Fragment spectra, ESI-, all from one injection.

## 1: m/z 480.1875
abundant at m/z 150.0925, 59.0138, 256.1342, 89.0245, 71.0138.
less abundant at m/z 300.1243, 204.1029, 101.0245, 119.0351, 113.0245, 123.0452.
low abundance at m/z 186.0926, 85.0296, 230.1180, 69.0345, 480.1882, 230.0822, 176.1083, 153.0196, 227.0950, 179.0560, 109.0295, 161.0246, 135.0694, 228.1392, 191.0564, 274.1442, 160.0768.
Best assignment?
Tentatively C=CC1C(OC2OC(CO)C(O)C(O)C2O)OC=C(C(=O)O)C1C=CC1=CN(CCO)CC=C1 or a related isomer (C23H31NO10, [M-H]-). Likely class: Prenol lipids. Estimated probability 0.50. Energy setting: 27.5.
Candidates for C23H31NO10 [M-H]-, with the chance of each: C=CC1C(OC2OC(CO)C(O)C(O)C2O)OC=C(C(=O)O)C1C=CC1=CN(CCO)CC=C1 (0.27); something else (0.73)
Peak formulas, by exact mass: 59.0138 C2H3O2-; 69.0345 C4H5O-; 71.0138 C3H3O2-; 85.0296 C4H5O2-; 89.0245 C3H5O3-; 101.0245 C4H5O3-; 109.0295 C6H5O2-; 113.0245 C5H5O3-; 119.0351 C4H7O4-; 123.0452 C7H7O2-; 150.0925 C9H12NO-; 153.0196 C7H5O4-; 161.0246 C9H5O3-; 176.1083 C11H14NO-; 179.0560 C6H11O6-; 186.0926 C12H12NO-; 191.0564 C7H11O6-; 204.1029 C12H14NO2-; 228.1392 C15H18NO-; 230.0822 C13H12NO3-; 256.1342 C16H18NO2-; 300.1243 C17H18NO4-; 480.1882 C23H30NO10- precursor

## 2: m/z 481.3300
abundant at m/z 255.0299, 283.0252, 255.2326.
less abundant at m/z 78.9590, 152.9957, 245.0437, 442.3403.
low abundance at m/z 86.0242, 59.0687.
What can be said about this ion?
Tentative composition C24H50O7P-. Energy setting: 27.5.

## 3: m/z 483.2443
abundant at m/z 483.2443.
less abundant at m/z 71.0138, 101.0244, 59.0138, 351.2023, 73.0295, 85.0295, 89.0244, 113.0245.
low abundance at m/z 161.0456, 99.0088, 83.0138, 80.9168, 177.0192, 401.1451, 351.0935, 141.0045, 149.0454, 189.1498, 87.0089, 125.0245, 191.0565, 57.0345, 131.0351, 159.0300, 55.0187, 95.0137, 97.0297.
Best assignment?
Mass differences fit C5H8O4 to 351.2023. Candidate ion formulas, none certain: C21H39O12- 0.89. If C21H39O12-: main product ions: 351.2023 C16H31O8-, 191.0565 C7H11O6-, 189.1498 C10H21O3-, 177.0192 C9H5O4-, 161.0456 C6H9O5-, 159.0300 C6H7O5-, 149.0454 C5H9O5-, 141.0045 C2H5O7-, 131.0351 C5H7O4-, 125.0245 C6H5O3-, 113.0245 C5H5O3-, 101.0244 C4H5O3-, 99.0088 C4H3O3-, 97.0297 C5H5O2-, 95.0137 C5H3O2-, 89.0244 C3H5O3-, 87.0089 C3H3O3-, 85.0295 C4H5O2-, 83.0138 C4H3O2-, 73.0295 C3H5O2-, 71.0138 C3H3O2-, 59.0138 C2H3O2-, 57.0345 C3H5O-, 55.0187 C3H3O-. Energy setting: 27.5.

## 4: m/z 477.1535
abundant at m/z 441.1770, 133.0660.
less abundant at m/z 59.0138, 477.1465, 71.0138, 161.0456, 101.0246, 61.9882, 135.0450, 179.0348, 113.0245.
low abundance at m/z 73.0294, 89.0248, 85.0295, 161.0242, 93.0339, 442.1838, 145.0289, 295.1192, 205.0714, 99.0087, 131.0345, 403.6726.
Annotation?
Tentative composition C21H30ClO10-. Estimated probability 0.83. Energy setting: 27.5.
Peak formulas, by exact mass: 59.0138 C2H3O2-; 71.0138 C3H3O2-; 73.0294 C3H5O2-; 85.0295 C4H5O2-; 89.0248 C3H5O3-; 93.0339 C6H5O-; 99.0087 C4H3O3-; 101.0246 C4H5O3-; 113.0245 C5H5O3-; 131.0345 C5H7O4-; 133.0660 C9H9O-; 135.0450 C8H7O2-; 145.0289 C9H5O2-; 161.0242 C9H5O3-; 161.0456 C6H9O5-; 179.0348 C9H7O4-; 205.0714 C8H13O6-; 295.1192 C15H19O6-; 441.1770 C21H29O10-

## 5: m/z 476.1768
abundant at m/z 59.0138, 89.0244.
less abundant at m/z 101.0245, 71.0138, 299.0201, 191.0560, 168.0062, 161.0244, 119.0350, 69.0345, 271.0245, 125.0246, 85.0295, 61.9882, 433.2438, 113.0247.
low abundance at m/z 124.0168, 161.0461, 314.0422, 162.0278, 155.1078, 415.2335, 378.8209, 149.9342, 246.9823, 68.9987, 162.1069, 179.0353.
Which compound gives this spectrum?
Fragments with one fitting formula: 161.0461 C6H9O5-, 155.1078 C9H15O2-, 125.0246 C6H5O3-, 119.0350 C4H7O4-, 113.0247 C5H5O3-, 101.0245 C4H5O3-, 89.0244 C3H5O3-, 85.0295 C4H5O2-, 71.0138 C3H3O2-, 69.0345 C4H5O-, 59.0138 C2H3O2-. Possible markers: 113.0247 (hexuronic acid or hexose fragment), 89.0244 (lactate). Energy setting: 27.5.

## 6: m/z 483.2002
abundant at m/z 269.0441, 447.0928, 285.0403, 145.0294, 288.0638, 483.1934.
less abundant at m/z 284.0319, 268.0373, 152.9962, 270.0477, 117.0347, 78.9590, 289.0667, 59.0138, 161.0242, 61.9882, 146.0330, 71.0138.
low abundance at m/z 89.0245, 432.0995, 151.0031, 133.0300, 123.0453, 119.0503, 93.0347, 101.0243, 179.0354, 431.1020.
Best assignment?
Fragments with one fitting formula: 123.0453 C7H7O2-, 101.0243 C4H5O3-, 93.0347 C6H5O-, 89.0245 C3H5O3-, 71.0138 C3H3O2-, 59.0138 C2H3O2-. Energy setting: 27.5.

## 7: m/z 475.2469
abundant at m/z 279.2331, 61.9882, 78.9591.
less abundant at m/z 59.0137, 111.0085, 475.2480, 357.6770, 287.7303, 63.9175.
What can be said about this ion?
Tentative composition C23H40O8P-. Estimated probability 0.76. Energy setting: 27.5.
Peak formulas, by exact mass: 59.0137 C2H3O2-; 78.9591 O3P-; 111.0085 C5H3O3-; 279.2331 C18H31O2-; 475.2480 C23H40O8P- precursor

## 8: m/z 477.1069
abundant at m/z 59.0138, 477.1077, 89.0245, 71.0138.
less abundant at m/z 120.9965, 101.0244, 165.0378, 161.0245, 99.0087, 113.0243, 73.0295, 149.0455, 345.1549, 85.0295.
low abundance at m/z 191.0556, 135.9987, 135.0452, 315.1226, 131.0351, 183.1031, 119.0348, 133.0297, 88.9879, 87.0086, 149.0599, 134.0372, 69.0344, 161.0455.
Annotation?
Candidate ion formulas, none certain: C19H25O12S- 0.52. Top candidate: [M-H]- of C19H26O12S. If C19H25O12S-: assigned ions: 191.0556 C7H11O6-, 183.1031 C10H15O3-, 165.0378 C9H9OS-, 161.0455 C6H9O5-, 161.0245 C9H5O3-, 149.0455 C5H9O5-, 135.0452 C8H7O2-, 133.0297 C8H5O2-, 131.0351 C5H7O4-, 120.9965 C3H5O3S-, 119.0348 C4H7O4-, 113.0243 C5H5O3-, 101.0244 C4H5O3-, 99.0087 C4H3O3-, 89.0245 C3H5O3-, 88.9879 C2HO4-, 87.0086 C3H3O3-, 85.0295 C4H5O2-, 73.0295 C3H5O2-, 71.0138 C3H3O2-, 69.0344 C4H5O-, 59.0138 C2H3O2-. Energy setting: 27.5.

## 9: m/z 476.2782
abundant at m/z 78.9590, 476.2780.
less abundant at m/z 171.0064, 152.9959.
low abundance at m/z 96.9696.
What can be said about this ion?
[M-H]- of C23H44NO7P; probably GP-NAE 18:2, CCCCCC=CCC=CCCCCCCCC(=O)NCCOP(=O)(O)OCC(O)CO or a near isomer. Likely class: Glycerophospholipids. Estimated probability 0.78. Energy setting: 27.5.
Candidates for C23H44NO7P [M-H]-, with the chance of each: GP-NAE 18:2, CCCCCC=CCC=CCCCCCCCC(=O)NCCOP(=O)(O)OCC(O)CO (0.78); something else (0.22)
Peak formulas, by exact mass: 78.9590 O3P-; 96.9696 H2O4P-; 152.9959 C3H6O5P-; 171.0064 C3H8O6P-; 476.2780 C23H43NO7P- precursor

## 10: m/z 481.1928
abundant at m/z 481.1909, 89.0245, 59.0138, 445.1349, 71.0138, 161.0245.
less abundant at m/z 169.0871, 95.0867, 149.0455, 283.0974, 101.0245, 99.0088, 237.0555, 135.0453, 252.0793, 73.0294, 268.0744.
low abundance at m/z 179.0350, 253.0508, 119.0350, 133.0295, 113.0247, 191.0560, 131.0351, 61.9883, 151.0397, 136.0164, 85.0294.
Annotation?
Likely formula C20H34O13 ([M-H]-, ion C20H33O13-). Estimated probability 0.78. Energy setting: 27.5.
Peak formulas, by exact mass: 59.0138 C2H3O2-; 71.0138 C3H3O2-; 73.0294 C3H5O2-; 85.0294 C4H5O2-; 89.0245 C3H5O3-; 95.0867 C7H11-; 99.0088 C4H3O3-; 101.0245 C4H5O3-; 113.0247 C5H5O3-; 119.0350 C4H7O4-; 131.0351 C5H7O4-; 133.0295 C8H5O2-; 135.0453 C8H7O2-; 149.0455 C5H9O5-; 151.0397 C8H7O3-; 161.0245 C9H5O3-; 169.0871 C9H13O3-; 179.0350 C9H7O4-; 191.0560 C7H11O6-; 237.0555 C15H9O3-; 252.0793 C16H12O3-•; 253.0508 C15H9O4-; 481.1909 C20H33O13- precursor

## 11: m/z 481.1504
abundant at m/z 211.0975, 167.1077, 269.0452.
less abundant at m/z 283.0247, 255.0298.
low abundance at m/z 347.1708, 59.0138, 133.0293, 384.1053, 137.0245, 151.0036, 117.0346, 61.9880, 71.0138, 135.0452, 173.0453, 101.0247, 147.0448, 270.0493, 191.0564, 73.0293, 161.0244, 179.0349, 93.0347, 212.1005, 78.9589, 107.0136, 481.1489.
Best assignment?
Fragments with one fitting formula: 117.0346 C8H5O-, 71.0138 C3H3O2-, 59.0138 C2H3O2-. Energy setting: 27.5.

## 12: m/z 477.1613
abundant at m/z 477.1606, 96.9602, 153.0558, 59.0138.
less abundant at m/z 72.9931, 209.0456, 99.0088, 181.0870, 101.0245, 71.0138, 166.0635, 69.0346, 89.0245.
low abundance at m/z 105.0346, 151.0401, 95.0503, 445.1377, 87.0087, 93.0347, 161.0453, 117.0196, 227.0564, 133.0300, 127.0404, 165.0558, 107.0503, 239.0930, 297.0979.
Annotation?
Likely formula C20H30O13 ([M-H]-, ion C20H29O13-). Estimated probability 0.98. Energy setting: 27.5.
Peak formulas, by exact mass: 59.0138 C2H3O2-; 69.0346 C4H5O-; 71.0138 C3H3O2-; 72.9931 C2HO3-; 87.0087 C3H3O3-; 89.0245 C3H5O3-; 93.0347 C6H5O-; 95.0503 C6H7O-; 99.0088 C4H3O3-; 101.0245 C4H5O3-; 105.0346 C7H5O-; 107.0503 C7H7O-; 117.0196 C4H5O4-; 127.0404 C6H7O3-; 133.0300 C8H5O2-; 151.0401 C8H7O3-; 153.0558 C8H9O3-; 161.0453 C6H9O5-; 165.0558 C9H9O3-; 166.0635 C9H10O3-•; 181.0870 C10H13O3-; 209.0456 C10H9O5-; 227.0564 C10H11O6-; 239.0930 C12H15O5-; 297.0979 C14H17O7-; 477.1606 C20H29O13- precursor

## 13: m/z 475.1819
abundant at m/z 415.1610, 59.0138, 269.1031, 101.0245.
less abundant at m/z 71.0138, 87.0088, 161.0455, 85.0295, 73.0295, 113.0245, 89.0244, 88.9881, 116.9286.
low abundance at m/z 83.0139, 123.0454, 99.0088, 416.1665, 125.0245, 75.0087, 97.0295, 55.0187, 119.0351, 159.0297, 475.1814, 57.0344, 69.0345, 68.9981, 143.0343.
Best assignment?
Tentatively CC1OC(OCc2ccccc2)C(O)C(OC2OC(CO)C(O)C(O)C2O)C1O or a related isomer (C19H28O10, [M+CH3COO]-). Estimated probability 0.51. Energy setting: 27.5.
Peak formulas, by exact mass: 59.0138 C2H3O2-; 71.0138 C3H3O2-; 73.0295 C3H5O2-; 75.0087 C2H3O3-; 83.0139 C4H3O2-; 85.0295 C4H5O2-; 87.0088 C3H3O3-; 88.9881 C2HO4-; 89.0244 C3H5O3-; 97.0295 C5H5O2-; 99.0088 C4H3O3-; 101.0245 C4H5O3-; 113.0245 C5H5O3-; 123.0454 C7H7O2-; 125.0245 C6H5O3-; 161.0455 C6H9O5-; 269.1031 C13H17O6-; 415.1610 C19H27O10-; 475.1814 C21H31O12- precursor

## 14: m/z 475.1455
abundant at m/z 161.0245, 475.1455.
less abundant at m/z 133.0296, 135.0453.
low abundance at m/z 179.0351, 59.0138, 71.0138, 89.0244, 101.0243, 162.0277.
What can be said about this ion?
Tentatively O=C(C=Cc1ccc(O)c(O)c1)OCC1OC(OCC(O)C(O)C(O)CO)C(O)C(O)C1O or a related isomer (C20H28O13, [M-H]-). Estimated probability 0.52. Energy setting: 27.5.
Candidates for C20H28O13 [M-H]-, with the chance of each: O=C(C=Cc1ccc(O)c(O)c1)OCC1OC(OCC(O)C(O)C(O)CO)C(O)C(O)C1O (0.30); something else (0.70)
Peak formulas, by exact mass: 59.0138 C2H3O2-; 71.0138 C3H3O2-; 89.0244 C3H5O3-; 101.0243 C4H5O3-; 133.0296 C8H5O2-; 135.0453 C8H7O2-; 161.0245 C9H5O3-; 179.0351 C9H7O4-; 475.1455 C20H27O13- precursor

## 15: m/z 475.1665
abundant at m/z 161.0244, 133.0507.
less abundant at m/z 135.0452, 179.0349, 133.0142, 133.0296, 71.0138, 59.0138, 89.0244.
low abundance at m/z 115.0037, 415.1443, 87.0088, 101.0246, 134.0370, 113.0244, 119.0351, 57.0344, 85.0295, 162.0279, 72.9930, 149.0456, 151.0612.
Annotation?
Fragments with one fitting formula: 133.0507 C5H9O4-, 115.0037 C4H3O4-, 101.0246 C4H5O3-, 89.0244 C3H5O3-, 87.0088 C3H3O3-, 71.0138 C3H3O2-, 59.0138 C2H3O2-. Possible markers: 89.0244 (lactate). Energy setting: 27.5.
